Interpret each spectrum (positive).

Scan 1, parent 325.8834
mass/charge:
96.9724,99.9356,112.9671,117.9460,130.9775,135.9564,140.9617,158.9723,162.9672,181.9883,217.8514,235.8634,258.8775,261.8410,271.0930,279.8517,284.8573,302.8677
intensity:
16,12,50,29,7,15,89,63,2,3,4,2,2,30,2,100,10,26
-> Likely inorganic or metal-containing ion. (p = 0.80). Retention time: 15.1 min.

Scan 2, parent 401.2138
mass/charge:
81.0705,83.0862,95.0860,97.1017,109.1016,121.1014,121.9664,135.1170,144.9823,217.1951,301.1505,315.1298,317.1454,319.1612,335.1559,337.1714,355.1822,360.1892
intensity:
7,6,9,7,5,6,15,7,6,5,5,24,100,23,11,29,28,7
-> Ion formula probably C18H34NaO8+. The call may need more than this one scan. Much of the strong signal is not assigned to this ion. Retention time: 15.1 min.

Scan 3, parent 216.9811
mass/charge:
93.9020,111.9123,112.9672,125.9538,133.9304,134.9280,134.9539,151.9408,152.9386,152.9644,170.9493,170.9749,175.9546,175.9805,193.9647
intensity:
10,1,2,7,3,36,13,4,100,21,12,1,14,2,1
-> Likely inorganic or metal-containing ion. (p = 0.80). Retention time: 15.1 min.

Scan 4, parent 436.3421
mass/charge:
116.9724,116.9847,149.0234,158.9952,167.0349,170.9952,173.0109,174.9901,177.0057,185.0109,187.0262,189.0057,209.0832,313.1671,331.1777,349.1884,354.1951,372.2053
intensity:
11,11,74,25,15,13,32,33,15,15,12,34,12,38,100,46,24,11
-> Ion formula probably C26H46NO4+. This scan alone may not settle the call. Much of the strong signal is not assigned to this ion. Retention time: 15.2 min.

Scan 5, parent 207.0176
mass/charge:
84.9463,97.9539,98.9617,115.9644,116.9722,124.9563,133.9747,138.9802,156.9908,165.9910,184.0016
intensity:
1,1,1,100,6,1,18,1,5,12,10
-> Likely inorganic or metal-containing ion. (p = 0.80). Retention time: 15.3 min.

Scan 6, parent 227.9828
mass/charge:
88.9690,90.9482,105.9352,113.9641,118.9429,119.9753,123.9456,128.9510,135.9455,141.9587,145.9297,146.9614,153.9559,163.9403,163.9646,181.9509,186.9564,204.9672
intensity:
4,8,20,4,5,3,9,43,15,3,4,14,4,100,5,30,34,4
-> Likely inorganic or metal-containing ion. (p = 0.80). Retention time: 16.1 min.

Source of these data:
Acquired on: Q Exactive
Study design: A standard mixture of siderophores was infused with a mixture of metals (Zn, Fe, Cu, Co, Ni, Mn) to study metal binding. Runs compare metal addition at 50 and 100 concentration versus no added metal, at acidic and basic pH.
Sample metadata: dose: 50; setting: pH 2; treatment: mixed metals added (Zn, Fe, Cu, Co, Ni, Mn); material: siderophore standard mixture; run type: standard
Project: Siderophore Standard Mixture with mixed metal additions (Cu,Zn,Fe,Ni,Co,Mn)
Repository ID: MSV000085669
